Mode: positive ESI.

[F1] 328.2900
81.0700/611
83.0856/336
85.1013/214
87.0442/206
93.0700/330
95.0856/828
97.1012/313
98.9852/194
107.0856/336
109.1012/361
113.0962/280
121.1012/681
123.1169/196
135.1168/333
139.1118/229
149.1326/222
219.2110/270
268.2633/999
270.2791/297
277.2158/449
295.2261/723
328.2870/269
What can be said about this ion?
Small ions: 109.1012 C8H13+, 107.0856 C8H11+, 97.1012 C7H13+, 95.0856 C7H11+, 93.0700 C7H9+, 87.0442 C4H7O2+, 85.1013 C6H13+, 83.0856 C6H11+, 81.0700 C6H9+. No formula scored well. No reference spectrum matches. Eluted at 5.6 min.

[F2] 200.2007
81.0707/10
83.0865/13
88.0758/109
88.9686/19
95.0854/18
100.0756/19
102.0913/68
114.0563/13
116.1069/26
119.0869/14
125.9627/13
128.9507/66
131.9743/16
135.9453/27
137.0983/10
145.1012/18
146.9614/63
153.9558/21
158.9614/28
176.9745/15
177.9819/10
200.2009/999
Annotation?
Likely formula C12H25NO ([M+H]+, ion C12H26NO+). Eluted at 5.7 min.

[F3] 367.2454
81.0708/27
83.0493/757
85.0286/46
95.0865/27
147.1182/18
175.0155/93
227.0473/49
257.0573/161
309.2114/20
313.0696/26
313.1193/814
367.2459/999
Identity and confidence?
Likely formula C19H36O5 ([M+Na]+, ion C19H36NaO5+). Eluted at 5.7 min.

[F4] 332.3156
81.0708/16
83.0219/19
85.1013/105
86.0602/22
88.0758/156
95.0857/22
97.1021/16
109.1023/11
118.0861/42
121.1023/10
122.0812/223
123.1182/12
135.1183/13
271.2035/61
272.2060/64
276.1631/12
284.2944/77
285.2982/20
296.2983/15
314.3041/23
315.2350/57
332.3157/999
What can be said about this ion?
Likely formula C19H41NO3 ([M+H]+, ion C19H42NO3+). Confidence 0.74. Eluted at 5.7 min.
Annotated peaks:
81.0708 = C6H9+
85.1013 = C6H13+
86.0602 = C4H8NO+
88.0758 = C4H10NO+
95.0857 = C7H11+
97.1021 = C7H13+
118.0861 = C5H12NO2+
122.0812 = C4H12NO3+
284.2944 = C18H38NO+ loss of CH4O2
314.3041 = C19H40NO2+ loss of H2O
332.3157 = C19H42NO3+ precursor
Possible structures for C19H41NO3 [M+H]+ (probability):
CCCCCCCCCCCCCCC[N+]([O-])(CCO)CCO (in silico) (0.19)
none of these (0.81)

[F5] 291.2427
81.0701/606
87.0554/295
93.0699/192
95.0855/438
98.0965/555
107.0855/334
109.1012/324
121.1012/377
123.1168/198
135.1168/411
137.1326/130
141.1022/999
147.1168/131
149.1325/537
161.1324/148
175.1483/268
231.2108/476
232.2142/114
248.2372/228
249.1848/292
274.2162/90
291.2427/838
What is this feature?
Tentative composition C18H31N2O+. Confidence 0.89. Eluted at 5.7 min.
Annotated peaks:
81.0701 = C6H9+
87.0554 = C3H7N2O+
93.0699 = C7H9+
95.0855 = C7H11+
98.0965 = C6H12N+
107.0855 = C8H11+
109.1012 = C8H13+
135.1168 = C10H15+
137.1326 = C10H17+
141.1022 = C7H13N2O+
147.1168 = C11H15+
149.1325 = C11H17+
161.1324 = C12H17+
175.1483 = C13H19+
231.2108 = C17H27+ loss of CH4N2O
248.2372 = C17H30N+ loss of HNCO
274.2162 = C18H28NO+ loss of NH3
291.2427 = C18H31N2O+ precursor

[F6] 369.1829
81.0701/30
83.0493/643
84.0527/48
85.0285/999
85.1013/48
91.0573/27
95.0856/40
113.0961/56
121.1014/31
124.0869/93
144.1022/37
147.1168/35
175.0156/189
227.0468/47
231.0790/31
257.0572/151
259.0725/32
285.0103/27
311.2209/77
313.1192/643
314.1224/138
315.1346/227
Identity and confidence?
Losses from the precursor: C4H8 to 313.1192. Small ions: 85.0285 C4H5O2+. Candidate ion formulas, none certain: C19H30O5P+ (score 0.33, explains 81%); C24H26NaO2+ (score 0.09, explains 85%). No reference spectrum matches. Eluted at 5.7 min.

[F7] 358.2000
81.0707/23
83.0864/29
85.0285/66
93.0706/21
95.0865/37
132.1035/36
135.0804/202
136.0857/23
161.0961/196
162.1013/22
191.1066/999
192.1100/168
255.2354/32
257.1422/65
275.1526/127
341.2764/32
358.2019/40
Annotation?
Likely Bisphenol A diglycidyl ether, CC(C)(c1ccc(OCC2CO2)cc1)c1ccc(OCC2CO2)cc1 (C21H24O4, [M+NH4]+). Likely class: Benzene and substituted derivatives. Confidence 0.87. Eluted at 5.8 min.
Annotated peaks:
85.0285 = C4H5O2+
135.0804 = C9H11O+
161.0961 = C11H13O+
191.1066 = C12H15O2+
275.1526 = C16H21NO3+•
358.2019 = C21H28NO4+ precursor
Possible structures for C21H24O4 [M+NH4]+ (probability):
Bisphenol A diglycidyl ether, CC(C)(c1ccc(OCC2CO2)cc1)c1ccc(OCC2CO2)cc1 (0.87)
none of these (0.13)

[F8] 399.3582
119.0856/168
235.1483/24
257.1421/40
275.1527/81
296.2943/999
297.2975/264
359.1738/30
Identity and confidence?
[M+H]+ of C23H46N2O3; probably pendecamaine, CCCCCCCCCCCCCCCC(=O)NCCC[N+](C)(C)CC(=O)[O-] or a near isomer. Confidence 0.75. Eluted at 5.8 min.
Annotated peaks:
119.0856 = C9H11+
296.2943 = C19H38NO+
Possible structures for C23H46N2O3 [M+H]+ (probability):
pendecamaine, CCCCCCCCCCCCCCCC(=O)NCCC[N+](C)(C)CC(=O)[O-] (0.75)
none of these (0.25)

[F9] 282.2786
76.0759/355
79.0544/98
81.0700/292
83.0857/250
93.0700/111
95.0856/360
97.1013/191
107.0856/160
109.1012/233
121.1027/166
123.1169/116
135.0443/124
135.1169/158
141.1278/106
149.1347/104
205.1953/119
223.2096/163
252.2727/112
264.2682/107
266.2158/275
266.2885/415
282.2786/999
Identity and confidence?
Ion formula C18H36NO+; adduct and structure open. Confidence 0.96. Eluted at 5.9 min.
Annotated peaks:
76.0759 = C3H10NO+
79.0544 = C6H7+
81.0700 = C6H9+
83.0857 = C6H11+
93.0700 = C7H9+
95.0856 = C7H11+
97.1013 = C7H13+
107.0856 = C8H11+
109.1012 = C8H13+
135.1169 = C10H15+
141.1278 = C9H17O+
205.1953 = C15H25+ loss of C3H11NO
264.2682 = C18H34N+ loss of H2O
282.2786 = C18H36NO+ precursor
Possible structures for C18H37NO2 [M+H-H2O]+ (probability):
N-(2-hydroxypropyl)pentadecanamide, CCCCCCCCCCCCCCC(=O)NCC(C)O (0.07)
none of these (0.93)

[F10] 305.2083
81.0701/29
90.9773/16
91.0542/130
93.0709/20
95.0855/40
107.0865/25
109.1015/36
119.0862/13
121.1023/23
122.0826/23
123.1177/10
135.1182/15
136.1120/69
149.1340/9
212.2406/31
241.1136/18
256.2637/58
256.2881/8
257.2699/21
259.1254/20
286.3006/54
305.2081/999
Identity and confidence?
Ion formula C17H30NaO3+; adduct and structure open. Another ion of the same compound would help confirm this. Eluted at 5.9 min.

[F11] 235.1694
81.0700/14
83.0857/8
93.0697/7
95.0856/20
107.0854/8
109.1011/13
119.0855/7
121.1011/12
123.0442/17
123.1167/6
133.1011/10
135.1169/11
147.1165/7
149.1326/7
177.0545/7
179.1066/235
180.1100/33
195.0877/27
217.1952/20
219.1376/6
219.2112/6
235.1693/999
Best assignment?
Likely 3,5-Ditert-butyl-4-hydroxybenzaldehyde, CC(C)(C)c1cc(C=O)cc(C(C)(C)C)c1O (C15H22O2, [M+H]+). Confidence 0.86. Eluted at 6.0 min.
Annotated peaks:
81.0700 = C6H9+
95.0856 = C7H11+
109.1011 = C8H13+
123.0442 = C7H7O2+
133.1011 = C10H13+
135.1169 = C10H15+
179.1066 = C11H15O2+ loss of C4H8
235.1693 = C15H23O2+ precursor
Possible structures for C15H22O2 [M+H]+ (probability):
3,5-Ditert-butyl-4-hydroxybenzaldehyde, CC(C)(C)c1cc(C=O)cc(C(C)(C)C)c1O (0.86)
3,5-Di-tert-butylsalicylaldehyde, CC(C)(C)c1cc(C=O)c(O)c(C(C)(C)C)c1 (0.05)
none of these (0.09)

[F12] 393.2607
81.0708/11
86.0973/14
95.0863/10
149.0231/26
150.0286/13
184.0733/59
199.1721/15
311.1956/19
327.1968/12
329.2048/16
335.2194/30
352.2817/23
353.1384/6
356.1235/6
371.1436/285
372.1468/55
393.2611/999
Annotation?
Tentative composition C21H38NaO5+. Another ion of the same compound would help confirm this. Eluted at 6.0 min.

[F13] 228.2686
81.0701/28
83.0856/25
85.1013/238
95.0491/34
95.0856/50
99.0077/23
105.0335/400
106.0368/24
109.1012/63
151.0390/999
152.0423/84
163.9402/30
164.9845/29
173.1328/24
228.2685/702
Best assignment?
Ion formula C15H34N+; adduct and structure open. Much of the strong signal is not assigned to this ion. Eluted at 6.0 min.

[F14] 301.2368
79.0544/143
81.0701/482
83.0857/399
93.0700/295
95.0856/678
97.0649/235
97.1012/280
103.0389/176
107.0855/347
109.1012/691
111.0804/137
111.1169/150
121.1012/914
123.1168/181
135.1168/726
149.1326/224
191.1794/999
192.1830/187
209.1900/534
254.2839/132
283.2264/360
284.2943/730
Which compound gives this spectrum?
Tentatively the lipid MG 14:1 (C17H32O4, [M+H]+). Confidence 0.57. Eluted at 6.0 min.
Annotated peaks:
79.0544 = C6H7+
81.0701 = C6H9+
83.0857 = C6H11+
93.0700 = C7H9+
95.0856 = C7H11+
97.0649 = C6H9O+
97.1012 = C7H13+
103.0389 = C4H7O3+
107.0855 = C8H11+
109.1012 = C8H13+
111.0804 = C7H11O+
111.1169 = C8H15+
135.1168 = C10H15+
149.1326 = C11H17+
191.1794 = C14H23+
209.1900 = C14H25O+ loss of C3H8O3
283.2264 = C17H31O3+ loss of H2O

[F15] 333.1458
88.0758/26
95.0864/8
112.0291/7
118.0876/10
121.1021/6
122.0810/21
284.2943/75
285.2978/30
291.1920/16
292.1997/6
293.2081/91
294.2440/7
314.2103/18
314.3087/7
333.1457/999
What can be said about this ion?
Ion formula C20H22NaO3+; adduct and structure open. Another ion of the same compound would help confirm this. Eluted at 6.1 min.

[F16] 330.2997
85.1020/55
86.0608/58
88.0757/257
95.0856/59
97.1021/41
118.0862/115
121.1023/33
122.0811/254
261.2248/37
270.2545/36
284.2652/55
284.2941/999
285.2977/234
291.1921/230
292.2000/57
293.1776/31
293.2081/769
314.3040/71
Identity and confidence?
Likely formula C19H39NO3 ([M+H]+, ion C19H40NO3+). Confidence 0.79. Eluted at 6.1 min.
Annotated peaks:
85.1020 = C6H13+
86.0608 = C4H8NO+
88.0757 = C4H10NO+
95.0856 = C7H11+
97.1021 = C7H13+
118.0862 = C5H12NO2+
122.0811 = C4H12NO3+
284.2941 = C18H38NO+ loss of CH2O2

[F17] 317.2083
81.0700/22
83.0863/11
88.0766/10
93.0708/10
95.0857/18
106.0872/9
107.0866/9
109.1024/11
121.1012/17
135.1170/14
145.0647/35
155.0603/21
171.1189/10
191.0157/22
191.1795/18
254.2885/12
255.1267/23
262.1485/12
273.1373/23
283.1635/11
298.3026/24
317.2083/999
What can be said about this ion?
Ion formula C18H30NaO3+; adduct and structure open. Another ion of the same compound would help confirm this. Eluted at 6.1 min.

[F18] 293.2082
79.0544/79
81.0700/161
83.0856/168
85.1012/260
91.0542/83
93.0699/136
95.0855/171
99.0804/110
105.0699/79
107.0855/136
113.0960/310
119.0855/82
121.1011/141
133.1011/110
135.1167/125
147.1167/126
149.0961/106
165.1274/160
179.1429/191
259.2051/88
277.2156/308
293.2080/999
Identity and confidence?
Tentative composition C16H30NaO3+. Another ion of the same compound would help confirm this. Confidence 0.90. Eluted at 6.1 min.
Annotated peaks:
79.0544 = C6H7+
81.0700 = C6H9+
83.0856 = C6H11+
85.1012 = C6H13+
91.0542 = C7H7+
93.0699 = C7H9+
95.0855 = C7H11+
99.0804 = C6H11O+
105.0699 = C8H9+
107.0855 = C8H11+
113.0960 = C7H13O+
119.0855 = C9H11+
133.1011 = C10H13+
135.1167 = C10H15+
147.1167 = C11H15+
149.0961 = C10H13O+
165.1274 = C11H17O+
179.1429 = C12H19O+
293.2080 = C16H30NaO3+ precursor

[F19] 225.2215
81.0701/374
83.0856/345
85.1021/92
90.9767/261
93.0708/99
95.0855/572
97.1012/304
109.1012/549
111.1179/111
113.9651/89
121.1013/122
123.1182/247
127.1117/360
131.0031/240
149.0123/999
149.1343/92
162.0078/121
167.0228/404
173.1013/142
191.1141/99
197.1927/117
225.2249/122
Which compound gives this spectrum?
Likely formula C15H28O ([M+H]+, ion C15H29O+). Confidence 0.82. Eluted at 6.1 min.
Annotated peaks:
81.0701 = C6H9+
83.0856 = C6H11+
85.1021 = C6H13+
93.0708 = C7H9+
95.0855 = C7H11+
97.1012 = C7H13+
109.1012 = C8H13+
111.1179 = C8H15+
127.1117 = C8H15O+ loss of C7H14

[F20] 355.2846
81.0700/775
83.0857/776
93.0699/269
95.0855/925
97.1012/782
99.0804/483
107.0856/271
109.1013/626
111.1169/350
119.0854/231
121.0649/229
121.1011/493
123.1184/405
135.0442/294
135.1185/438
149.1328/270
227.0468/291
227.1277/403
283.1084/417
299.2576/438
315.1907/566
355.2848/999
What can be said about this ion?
Likely formula C21H38O4 ([M+H]+, ion C21H39O4+). Confidence 0.70. Eluted at 6.2 min.
Annotated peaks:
81.0700 = C6H9+
83.0857 = C6H11+
93.0699 = C7H9+
95.0855 = C7H11+
97.1012 = C7H13+
99.0804 = C6H11O+
107.0856 = C8H11+
109.1013 = C8H13+
111.1169 = C8H15+
119.0854 = C9H11+
121.0649 = C8H9O+
135.0442 = C8H7O2+
149.1328 = C11H17+
227.1277 = C12H19O4+
299.2576 = C18H35O3+ loss of C3H4O
355.2848 = C21H39O4+ precursor

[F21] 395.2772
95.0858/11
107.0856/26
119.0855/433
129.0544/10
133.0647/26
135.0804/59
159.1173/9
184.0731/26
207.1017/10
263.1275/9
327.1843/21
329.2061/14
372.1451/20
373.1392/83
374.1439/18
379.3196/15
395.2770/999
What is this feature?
Tentatively the lipid MG 18:1;O (C21H40O5, [M+Na]+). Another ion of the same compound would help confirm this. Confidence 0.63. Eluted at 6.2 min.
Annotated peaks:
107.0856 = C8H11+
119.0855 = C9H11+
133.0647 = C9H9O+
135.0804 = C9H11O+
395.2770 = C21H40NaO5+ precursor

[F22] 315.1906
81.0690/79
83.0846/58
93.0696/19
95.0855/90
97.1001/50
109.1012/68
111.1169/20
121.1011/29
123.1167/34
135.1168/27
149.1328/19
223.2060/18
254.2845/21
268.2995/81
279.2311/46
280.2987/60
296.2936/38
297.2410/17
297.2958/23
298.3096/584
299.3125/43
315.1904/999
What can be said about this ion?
Small ions: 109.1012 C8H13+, 95.0855 C7H11+, 83.0846 C6H11+. No formula scored well. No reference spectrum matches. Eluted at 6.3 min.

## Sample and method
Listed for the study as a whole: Homo sapiens, Propionibacterium acnes
MS platform: Q Exactive
Preparation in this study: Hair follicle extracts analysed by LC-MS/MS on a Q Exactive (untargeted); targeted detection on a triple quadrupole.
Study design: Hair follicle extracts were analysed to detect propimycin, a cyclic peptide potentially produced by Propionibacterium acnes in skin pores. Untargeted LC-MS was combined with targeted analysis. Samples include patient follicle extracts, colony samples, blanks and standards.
Title: hair follicles propimycin detection
Tags: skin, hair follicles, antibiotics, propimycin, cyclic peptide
